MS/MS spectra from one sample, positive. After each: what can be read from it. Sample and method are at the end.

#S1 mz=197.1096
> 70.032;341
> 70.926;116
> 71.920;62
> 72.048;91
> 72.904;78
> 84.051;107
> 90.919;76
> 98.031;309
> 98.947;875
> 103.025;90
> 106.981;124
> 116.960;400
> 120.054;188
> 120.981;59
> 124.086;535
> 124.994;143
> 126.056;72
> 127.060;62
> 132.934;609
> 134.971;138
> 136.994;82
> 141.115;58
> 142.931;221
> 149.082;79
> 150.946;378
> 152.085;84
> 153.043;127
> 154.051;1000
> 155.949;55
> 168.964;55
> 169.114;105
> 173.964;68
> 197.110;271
Precursor loses CO to 169.114. Retention time: 2.1 min.

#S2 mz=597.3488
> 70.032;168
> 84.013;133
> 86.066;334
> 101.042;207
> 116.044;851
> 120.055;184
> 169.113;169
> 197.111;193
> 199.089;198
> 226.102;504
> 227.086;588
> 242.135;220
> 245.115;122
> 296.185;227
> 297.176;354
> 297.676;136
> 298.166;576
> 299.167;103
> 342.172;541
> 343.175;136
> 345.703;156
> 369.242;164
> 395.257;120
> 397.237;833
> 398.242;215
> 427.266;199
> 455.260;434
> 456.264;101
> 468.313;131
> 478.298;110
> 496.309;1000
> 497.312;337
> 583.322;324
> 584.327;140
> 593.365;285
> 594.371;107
No confident match or formula. Retention time: 3.5 min.

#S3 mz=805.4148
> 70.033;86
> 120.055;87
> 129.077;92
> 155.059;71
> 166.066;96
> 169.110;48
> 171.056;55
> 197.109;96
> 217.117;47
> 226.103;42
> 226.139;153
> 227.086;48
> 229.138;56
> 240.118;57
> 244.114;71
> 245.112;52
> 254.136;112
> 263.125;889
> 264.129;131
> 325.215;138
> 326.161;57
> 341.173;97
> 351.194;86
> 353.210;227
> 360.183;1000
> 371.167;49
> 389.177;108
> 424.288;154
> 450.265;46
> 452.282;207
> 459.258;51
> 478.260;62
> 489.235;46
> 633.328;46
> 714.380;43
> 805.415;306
Low-mass fragments fit 166.066 C12H8N+. Retention time: 3.3 min.

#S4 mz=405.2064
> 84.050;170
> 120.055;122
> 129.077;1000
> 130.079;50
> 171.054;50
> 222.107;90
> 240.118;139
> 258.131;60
Reads as magnesium adduct ion (MgC14H34N2O8Na+). Retention time: 2.1 min.

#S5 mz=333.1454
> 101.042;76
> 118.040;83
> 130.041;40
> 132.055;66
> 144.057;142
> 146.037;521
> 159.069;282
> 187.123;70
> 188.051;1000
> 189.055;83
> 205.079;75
Low-mass fragments fit 132.055 C7H6N3+, 118.040 C6H4N3+. Retention time: 2.0 min.

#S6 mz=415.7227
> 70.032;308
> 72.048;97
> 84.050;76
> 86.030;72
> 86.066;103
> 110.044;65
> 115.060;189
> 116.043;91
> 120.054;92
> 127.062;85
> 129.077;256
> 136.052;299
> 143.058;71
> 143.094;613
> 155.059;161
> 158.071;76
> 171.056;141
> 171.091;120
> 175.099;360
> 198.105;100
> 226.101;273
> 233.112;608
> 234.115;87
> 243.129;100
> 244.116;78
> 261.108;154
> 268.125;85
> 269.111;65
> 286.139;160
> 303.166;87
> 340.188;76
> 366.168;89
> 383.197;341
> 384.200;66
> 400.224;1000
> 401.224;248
Low-mass fragments fit 171.091 C11H11N2+, 158.071 C9H8N3+. Retention time: 2.4 min.

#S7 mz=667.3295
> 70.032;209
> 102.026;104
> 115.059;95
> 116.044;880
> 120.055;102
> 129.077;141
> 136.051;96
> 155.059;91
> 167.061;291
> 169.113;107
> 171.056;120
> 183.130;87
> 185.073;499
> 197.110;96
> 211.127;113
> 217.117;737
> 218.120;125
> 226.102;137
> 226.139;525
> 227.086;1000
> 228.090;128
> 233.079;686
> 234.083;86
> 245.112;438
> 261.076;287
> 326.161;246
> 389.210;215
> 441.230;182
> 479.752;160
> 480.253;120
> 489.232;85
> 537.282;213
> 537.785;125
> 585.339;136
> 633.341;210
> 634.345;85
Precursor loses H2S to 633.341. Low-mass fragments fit 167.061 C11H7N2+. Retention time: 3.1 min.

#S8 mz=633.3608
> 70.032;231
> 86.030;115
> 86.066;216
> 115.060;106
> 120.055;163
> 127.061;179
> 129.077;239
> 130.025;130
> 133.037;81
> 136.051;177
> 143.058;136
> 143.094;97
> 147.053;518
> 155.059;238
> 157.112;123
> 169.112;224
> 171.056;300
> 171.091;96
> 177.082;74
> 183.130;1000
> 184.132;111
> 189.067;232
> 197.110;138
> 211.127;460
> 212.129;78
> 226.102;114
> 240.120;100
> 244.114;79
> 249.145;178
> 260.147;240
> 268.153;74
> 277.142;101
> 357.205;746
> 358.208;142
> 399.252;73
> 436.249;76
Low-mass fragments fit 171.091 C11H11N2+. Retention time: 2.8 min.

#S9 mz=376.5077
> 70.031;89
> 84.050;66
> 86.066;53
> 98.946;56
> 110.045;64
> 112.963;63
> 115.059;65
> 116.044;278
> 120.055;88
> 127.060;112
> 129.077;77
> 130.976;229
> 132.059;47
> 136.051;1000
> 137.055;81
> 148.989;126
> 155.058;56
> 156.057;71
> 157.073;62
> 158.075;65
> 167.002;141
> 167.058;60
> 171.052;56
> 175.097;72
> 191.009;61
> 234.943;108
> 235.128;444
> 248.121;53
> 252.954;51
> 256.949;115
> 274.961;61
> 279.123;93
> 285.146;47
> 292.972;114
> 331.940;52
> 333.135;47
Likely inorganic or metal-containing ion. A better scan would help confirm this. Retention time: 1.9 min.

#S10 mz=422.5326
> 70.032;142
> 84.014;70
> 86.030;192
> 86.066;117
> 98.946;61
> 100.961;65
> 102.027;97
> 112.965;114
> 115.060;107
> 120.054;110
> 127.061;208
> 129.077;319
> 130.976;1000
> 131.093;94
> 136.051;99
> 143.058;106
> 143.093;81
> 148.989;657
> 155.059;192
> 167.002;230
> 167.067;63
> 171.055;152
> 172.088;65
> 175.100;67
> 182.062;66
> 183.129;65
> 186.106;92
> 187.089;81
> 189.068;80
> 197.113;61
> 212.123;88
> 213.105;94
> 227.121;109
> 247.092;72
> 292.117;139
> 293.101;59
Likely inorganic or metal-containing ion. A better scan would help confirm this. Retention time: 2.2 min.

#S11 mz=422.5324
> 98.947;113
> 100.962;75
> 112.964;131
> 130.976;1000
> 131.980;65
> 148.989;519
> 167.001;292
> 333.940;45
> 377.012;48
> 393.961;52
Likely inorganic or metal-containing ion. Retention time: 4.0 min.

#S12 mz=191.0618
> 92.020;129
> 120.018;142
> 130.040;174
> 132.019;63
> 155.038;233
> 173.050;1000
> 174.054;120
Precursor loses H2O to 173.050. Retention time: 2.5 min.

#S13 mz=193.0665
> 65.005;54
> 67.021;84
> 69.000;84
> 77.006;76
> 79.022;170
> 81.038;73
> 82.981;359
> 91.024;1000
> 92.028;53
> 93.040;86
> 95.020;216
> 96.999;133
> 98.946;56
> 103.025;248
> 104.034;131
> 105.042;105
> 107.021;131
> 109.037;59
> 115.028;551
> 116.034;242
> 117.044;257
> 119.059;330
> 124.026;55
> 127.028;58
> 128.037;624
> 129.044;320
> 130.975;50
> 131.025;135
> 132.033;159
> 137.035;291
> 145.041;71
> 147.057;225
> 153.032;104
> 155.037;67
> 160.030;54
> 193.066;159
No annotation. Retention time: 3.6 min.

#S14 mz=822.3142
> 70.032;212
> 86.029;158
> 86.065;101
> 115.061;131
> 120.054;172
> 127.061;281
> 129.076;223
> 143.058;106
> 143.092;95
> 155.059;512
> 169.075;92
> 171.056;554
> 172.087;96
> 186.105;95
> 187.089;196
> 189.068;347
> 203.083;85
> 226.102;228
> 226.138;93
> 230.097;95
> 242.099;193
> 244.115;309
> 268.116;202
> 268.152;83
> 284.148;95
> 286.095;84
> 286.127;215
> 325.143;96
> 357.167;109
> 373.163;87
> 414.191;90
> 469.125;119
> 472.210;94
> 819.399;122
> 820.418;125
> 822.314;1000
Low-mass fragments fit 172.087 C10H10N3+, 143.092 C5H11N4O+. Retention time: 2.7 min.

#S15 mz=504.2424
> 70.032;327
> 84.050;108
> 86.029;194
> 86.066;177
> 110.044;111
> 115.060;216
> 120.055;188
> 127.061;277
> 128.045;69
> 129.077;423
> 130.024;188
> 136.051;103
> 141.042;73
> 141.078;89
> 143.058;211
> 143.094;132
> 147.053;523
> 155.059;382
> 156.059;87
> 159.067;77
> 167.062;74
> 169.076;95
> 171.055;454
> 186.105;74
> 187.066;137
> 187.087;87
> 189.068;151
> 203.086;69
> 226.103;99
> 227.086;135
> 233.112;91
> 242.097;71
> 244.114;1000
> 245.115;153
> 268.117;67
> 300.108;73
Low-mass fragments fit 169.076 C11H9N2+. Retention time: 2.5 min.

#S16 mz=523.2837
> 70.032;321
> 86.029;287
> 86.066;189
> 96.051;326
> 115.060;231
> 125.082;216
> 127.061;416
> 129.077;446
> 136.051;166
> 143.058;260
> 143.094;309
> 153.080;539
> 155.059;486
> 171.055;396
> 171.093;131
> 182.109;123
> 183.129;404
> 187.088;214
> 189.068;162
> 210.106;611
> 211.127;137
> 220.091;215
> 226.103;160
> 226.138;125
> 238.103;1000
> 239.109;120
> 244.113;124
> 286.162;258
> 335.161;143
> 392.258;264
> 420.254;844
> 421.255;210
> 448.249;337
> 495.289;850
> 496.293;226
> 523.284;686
Precursor loses C2H5NO2 to 448.249. Retention time: 2.4 min.

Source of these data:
Source given for the study: Skin microbe isolates
Mass spectrometer: impact HD
Preparation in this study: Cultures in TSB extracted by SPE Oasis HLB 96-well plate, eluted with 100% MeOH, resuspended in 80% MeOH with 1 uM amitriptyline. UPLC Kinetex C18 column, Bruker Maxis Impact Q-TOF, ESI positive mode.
Sample metadata: extract: SPE HLB, 100% MeOH elution; material: culture extract of skin isolate; setting: human skin isolate; medium: TSB
Study: Human Skin Microbiome Isolates
Keywords: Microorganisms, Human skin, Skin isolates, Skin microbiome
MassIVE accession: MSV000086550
